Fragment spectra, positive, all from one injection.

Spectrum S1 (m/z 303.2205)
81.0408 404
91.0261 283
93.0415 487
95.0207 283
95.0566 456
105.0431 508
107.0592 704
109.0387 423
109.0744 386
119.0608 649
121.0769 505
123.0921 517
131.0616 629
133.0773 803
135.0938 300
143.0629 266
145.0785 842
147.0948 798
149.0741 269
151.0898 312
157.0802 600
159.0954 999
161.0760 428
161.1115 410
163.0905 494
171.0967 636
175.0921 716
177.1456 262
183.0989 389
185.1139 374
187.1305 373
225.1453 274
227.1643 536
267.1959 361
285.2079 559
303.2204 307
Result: No confident match or formula. It comes off at 0.0 min.

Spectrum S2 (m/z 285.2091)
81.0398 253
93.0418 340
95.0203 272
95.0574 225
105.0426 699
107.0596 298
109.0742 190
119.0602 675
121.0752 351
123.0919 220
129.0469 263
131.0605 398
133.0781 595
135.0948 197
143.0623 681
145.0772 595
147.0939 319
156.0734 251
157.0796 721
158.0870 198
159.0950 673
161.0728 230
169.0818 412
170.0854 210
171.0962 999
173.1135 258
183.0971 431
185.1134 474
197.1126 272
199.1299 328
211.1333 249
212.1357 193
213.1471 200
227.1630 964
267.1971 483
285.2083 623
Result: Losses from the precursor: H2O to 267.1971. Low-mass fragments fit 131.0605 C8H7N2+, 123.0919 C7H11N2+, 119.0602 C7H7N2+. It comes off at 0.0 min.

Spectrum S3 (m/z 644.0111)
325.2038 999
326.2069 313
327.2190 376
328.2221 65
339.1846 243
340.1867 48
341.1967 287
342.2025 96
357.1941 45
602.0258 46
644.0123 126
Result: Likely inorganic or metal-containing ion. A better scan would help confirm this. Estimated probability 0.78. It comes off at 0.0 min.

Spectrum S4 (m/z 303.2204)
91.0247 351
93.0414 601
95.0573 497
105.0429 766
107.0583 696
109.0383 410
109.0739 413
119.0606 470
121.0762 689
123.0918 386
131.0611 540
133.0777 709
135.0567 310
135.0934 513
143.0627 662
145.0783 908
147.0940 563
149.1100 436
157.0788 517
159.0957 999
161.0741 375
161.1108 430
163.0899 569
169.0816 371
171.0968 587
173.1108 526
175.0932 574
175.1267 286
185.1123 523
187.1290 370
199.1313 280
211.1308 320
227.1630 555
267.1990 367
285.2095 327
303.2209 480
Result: Losses from the precursor: H2O to 285.2095, 2 H2O to 267.1990. It comes off at 0.0 min.

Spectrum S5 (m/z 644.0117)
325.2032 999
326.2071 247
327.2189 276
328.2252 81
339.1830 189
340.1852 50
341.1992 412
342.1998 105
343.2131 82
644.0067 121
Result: Likely inorganic or metal-containing ion. A better scan would help confirm this. Estimated probability 0.78. It comes off at 0.1 min.

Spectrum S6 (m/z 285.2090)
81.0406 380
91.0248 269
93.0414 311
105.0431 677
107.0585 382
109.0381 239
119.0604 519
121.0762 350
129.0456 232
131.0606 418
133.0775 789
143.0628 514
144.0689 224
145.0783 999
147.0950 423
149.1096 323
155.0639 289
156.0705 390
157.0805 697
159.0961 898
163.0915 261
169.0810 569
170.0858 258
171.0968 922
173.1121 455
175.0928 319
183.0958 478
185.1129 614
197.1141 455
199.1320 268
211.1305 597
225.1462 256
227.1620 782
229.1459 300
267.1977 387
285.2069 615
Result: Losses from the precursor: H2O to 267.1977, C4H8 to 229.1459. Low-mass fragments fit 131.0606 C8H7N2+, 121.0762 C7H9N2+, 119.0604 C7H7N2+. It comes off at 0.1 min.

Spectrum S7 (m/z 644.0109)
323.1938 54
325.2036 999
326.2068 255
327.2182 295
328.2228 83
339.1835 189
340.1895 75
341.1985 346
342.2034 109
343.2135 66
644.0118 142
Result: Likely inorganic or metal-containing ion. A better scan would help confirm this. Estimated probability 0.76. It comes off at 0.1 min.

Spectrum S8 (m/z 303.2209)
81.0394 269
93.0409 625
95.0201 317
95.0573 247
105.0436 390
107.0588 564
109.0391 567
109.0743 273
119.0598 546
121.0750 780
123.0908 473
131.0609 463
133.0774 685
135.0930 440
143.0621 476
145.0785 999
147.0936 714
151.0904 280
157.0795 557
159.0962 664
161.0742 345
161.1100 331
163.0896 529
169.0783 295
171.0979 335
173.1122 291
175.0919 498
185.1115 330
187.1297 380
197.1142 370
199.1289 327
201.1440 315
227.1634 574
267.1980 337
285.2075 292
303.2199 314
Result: Losses from the precursor: 2 H2O to 267.1980. It comes off at 0.1 min.

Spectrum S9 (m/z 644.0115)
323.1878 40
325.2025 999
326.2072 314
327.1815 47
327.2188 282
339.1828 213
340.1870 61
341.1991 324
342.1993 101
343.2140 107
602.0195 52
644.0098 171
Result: Likely inorganic or metal-containing ion. A better scan would help confirm this. Estimated probability 0.78. It comes off at 0.1 min.

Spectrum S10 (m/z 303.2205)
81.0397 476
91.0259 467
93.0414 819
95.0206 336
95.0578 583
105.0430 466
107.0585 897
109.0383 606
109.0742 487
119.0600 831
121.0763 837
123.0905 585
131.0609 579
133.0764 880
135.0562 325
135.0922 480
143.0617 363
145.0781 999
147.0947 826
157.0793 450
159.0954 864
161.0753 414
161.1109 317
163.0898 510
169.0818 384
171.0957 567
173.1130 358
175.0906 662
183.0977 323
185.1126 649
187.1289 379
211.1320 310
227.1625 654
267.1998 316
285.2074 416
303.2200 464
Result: Losses from the precursor: 2 H2O to 267.1998. It comes off at 0.1 min.

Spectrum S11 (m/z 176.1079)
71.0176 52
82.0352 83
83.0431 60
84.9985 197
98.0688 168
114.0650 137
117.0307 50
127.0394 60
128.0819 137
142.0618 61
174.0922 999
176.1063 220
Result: No annotation. It comes off at 0.3 min.

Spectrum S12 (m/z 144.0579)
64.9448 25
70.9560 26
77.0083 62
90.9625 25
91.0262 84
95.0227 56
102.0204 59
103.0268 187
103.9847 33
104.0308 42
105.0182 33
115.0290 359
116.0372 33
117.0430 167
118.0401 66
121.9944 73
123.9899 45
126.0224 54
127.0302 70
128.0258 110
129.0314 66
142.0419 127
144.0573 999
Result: Losses from the precursor: NH3 to 127.0302. It comes off at 0.4 min.

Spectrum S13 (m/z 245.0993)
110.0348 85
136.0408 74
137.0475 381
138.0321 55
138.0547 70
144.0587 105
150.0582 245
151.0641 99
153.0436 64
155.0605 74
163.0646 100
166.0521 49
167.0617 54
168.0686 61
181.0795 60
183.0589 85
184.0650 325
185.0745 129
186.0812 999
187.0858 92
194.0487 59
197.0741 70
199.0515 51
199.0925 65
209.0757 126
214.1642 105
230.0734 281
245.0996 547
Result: Low-mass fragments fit 138.0547 C7H8NO2+, 110.0348 C4H4N3O+. It comes off at 0.4 min.

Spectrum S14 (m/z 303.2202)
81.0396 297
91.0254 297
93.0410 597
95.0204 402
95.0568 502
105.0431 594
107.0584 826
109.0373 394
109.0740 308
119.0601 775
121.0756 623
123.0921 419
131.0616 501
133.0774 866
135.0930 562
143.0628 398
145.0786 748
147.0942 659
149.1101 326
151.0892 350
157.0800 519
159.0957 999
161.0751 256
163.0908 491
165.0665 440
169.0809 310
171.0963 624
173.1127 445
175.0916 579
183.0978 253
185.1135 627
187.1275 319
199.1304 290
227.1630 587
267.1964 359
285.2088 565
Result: Losses from the precursor: H2O to 285.2088. Low-mass fragments fit 123.0921 C7H11N2+. It comes off at 0.4 min.

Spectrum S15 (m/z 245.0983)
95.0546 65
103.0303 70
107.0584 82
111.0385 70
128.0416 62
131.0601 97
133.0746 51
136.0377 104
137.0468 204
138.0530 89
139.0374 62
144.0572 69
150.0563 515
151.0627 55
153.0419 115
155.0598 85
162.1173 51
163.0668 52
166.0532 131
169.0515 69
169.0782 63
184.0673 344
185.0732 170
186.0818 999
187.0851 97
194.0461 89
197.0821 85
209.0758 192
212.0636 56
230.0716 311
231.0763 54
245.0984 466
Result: Losses from the precursor: 2 H2O to 209.0758. It comes off at 0.5 min.

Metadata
Sample origin: Sarcophyton glaucum
Instrument: maXis
Strain: S. glaucum clade D
Method: C18 reverse phase, ESI positive, maXis
Latitude and longitude as deposited: 7.08 N, 134.26 E
Extract: dichloromethane-methanol (1:1)
Setting: Turtle Cove
Material: soft coral crude extract
Dataset: Sarcophyton coral samples from Palau
Keywords: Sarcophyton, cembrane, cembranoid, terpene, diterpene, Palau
